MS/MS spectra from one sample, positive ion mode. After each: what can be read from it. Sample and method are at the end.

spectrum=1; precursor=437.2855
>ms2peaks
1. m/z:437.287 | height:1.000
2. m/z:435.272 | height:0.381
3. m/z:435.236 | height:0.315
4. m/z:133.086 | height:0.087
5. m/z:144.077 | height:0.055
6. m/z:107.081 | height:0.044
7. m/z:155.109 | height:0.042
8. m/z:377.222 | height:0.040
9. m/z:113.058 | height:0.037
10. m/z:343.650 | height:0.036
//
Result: Fragments with one fitting formula: 133.086 C6H13O3+, 107.081 C3H11N2O2+. Commonly read as 133.086 (polyethylene glycol unit), though other structures fit. Formula: undetermined. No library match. Retention time: 3.8 min.

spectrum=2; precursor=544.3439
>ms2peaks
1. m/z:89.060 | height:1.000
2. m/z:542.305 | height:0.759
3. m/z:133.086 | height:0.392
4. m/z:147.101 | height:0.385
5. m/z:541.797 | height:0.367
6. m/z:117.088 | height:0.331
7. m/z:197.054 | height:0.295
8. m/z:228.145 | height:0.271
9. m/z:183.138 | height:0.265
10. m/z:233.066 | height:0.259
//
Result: Fragments with one fitting formula: 133.086 C6H13O3+, 89.060 C4H9O2+. Commonly read as 133.086 (polyethylene glycol unit), 89.060 (polyethylene glycol unit), though other structures fit. Formula: undetermined. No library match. Retention time: 3.8 min.

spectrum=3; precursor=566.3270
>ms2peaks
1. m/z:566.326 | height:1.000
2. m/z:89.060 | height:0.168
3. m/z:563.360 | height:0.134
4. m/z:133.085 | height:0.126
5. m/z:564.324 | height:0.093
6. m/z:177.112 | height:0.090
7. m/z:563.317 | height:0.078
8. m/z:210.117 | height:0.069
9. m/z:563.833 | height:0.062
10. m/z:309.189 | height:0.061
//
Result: Best ion formula, uncertain: C28H49NNaO9+. This ion alone may not settle the call. Retention time: 3.8 min.

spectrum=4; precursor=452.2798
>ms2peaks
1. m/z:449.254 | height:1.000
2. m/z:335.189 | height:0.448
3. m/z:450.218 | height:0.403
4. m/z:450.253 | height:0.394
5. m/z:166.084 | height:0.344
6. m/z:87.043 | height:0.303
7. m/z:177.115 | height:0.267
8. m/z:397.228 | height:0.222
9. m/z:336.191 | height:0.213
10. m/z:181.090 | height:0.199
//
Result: Best ion formula, uncertain: C28H38NO4+. Retention time: 3.8 min.

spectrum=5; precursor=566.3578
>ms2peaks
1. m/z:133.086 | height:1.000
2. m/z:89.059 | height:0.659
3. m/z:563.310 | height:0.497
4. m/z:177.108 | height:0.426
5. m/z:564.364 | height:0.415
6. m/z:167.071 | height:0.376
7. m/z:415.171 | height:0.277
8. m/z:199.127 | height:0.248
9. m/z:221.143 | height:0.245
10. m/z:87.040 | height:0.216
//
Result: Fragments with one fitting formula: 133.086 C6H13O3+. Commonly read as 133.086 (polyethylene glycol unit), though other structures fit. Formula: undetermined. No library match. Retention time: 3.9 min.

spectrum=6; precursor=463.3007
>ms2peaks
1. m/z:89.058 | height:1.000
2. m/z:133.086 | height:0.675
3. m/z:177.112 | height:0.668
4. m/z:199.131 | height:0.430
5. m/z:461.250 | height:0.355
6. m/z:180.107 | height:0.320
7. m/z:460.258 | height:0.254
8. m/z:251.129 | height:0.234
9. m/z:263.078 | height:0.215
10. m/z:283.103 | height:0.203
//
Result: Fragments with one fitting formula: 133.086 C6H13O3+. Commonly read as 133.086 (polyethylene glycol unit), though other structures fit. Formula: undetermined. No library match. Retention time: 3.9 min.

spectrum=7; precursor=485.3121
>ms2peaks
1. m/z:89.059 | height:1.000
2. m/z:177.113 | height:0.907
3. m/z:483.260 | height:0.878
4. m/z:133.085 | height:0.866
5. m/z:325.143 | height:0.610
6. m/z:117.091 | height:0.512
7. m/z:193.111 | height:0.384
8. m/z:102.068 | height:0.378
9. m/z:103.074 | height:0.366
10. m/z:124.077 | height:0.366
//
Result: Fragments with one fitting formula: 117.091 C6H13O2+, 89.059 C4H9O2+. Commonly read as 89.059 (polyethylene glycol unit), though other structures fit. Formula: undetermined. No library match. Retention time: 3.9 min.

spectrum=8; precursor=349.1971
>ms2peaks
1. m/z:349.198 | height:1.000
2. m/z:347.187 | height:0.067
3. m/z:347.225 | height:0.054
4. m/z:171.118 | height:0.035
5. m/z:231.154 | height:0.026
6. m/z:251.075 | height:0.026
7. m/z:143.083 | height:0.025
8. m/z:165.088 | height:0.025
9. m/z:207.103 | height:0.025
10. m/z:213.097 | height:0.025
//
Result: Best ion formula, uncertain: C18H30NaO5+. A better scan would help confirm this. Retention time: 3.9 min.

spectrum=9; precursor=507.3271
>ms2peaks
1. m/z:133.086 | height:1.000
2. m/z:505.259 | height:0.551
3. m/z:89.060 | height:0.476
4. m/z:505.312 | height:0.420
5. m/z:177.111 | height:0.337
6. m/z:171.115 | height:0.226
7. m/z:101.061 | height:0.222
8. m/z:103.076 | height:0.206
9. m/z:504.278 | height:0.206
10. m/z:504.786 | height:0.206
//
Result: Fragments with one fitting formula: 133.086 C6H13O3+. Commonly read as 133.086 (polyethylene glycol unit), though other structures fit. Formula: undetermined. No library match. Retention time: 3.9 min.

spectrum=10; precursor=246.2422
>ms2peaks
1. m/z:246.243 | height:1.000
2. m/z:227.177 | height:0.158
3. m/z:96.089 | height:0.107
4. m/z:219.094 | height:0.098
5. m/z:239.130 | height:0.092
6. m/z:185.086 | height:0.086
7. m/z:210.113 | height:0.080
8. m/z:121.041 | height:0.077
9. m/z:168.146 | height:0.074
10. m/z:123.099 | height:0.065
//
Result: Best ion formula, uncertain: C14H32NO2+. A better scan would help confirm this. Retention time: 3.9 min.

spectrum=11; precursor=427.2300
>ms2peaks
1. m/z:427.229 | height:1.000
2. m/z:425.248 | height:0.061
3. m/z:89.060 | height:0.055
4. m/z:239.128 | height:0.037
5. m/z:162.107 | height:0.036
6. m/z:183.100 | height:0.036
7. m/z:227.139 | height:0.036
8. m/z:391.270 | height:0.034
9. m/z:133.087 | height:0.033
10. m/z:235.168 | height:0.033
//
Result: Best ion formula, uncertain: C20H36NaO8+. Retention time: 4.0 min.

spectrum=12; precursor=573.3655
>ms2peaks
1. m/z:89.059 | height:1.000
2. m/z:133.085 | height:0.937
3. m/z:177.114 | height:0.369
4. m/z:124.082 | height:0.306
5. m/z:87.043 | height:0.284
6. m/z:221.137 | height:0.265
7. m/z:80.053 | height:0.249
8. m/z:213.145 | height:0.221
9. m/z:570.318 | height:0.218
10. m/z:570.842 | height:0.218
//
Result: Best ion formula, uncertain: C30H53O10+. A better scan would help confirm this. Retention time: 4.0 min.

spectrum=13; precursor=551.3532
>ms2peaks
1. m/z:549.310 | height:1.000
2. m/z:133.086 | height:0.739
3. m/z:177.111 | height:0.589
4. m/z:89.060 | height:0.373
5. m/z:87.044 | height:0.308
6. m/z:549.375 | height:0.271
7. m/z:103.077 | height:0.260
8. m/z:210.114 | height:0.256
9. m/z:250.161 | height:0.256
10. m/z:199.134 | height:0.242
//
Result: Fragments with one fitting formula: 133.086 C6H13O3+, 87.044 C4H7O2+. Commonly read as 133.086 (polyethylene glycol unit), though other structures fit. Formula: undetermined. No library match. Retention time: 4.0 min.

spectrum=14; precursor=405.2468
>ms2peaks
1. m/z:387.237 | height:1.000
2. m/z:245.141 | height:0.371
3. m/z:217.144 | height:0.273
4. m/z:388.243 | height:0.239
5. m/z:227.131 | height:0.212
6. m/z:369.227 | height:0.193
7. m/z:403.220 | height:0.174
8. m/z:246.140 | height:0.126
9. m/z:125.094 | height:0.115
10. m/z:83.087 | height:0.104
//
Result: Best ion formula, uncertain: C20H37O8+. A better scan would help confirm this. (p = 0.79). Retention time: 4.0 min.
Annotated peaks: m/z 217.144 C11H21O4+; m/z 369.227 C20H33O6+; m/z 387.237 C20H35O7+

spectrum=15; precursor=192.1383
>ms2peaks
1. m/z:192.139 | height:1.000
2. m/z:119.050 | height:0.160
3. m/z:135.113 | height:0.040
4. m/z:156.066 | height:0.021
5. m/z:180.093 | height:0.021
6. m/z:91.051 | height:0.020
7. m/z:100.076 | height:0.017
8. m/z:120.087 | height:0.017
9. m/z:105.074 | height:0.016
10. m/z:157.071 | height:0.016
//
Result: Fragments with one fitting formula: 100.076 C5H10NO+. Tentative formulas, best first: C12H18NO+ (score 0.08, explains 23%). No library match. Retention time: 4.0 min.
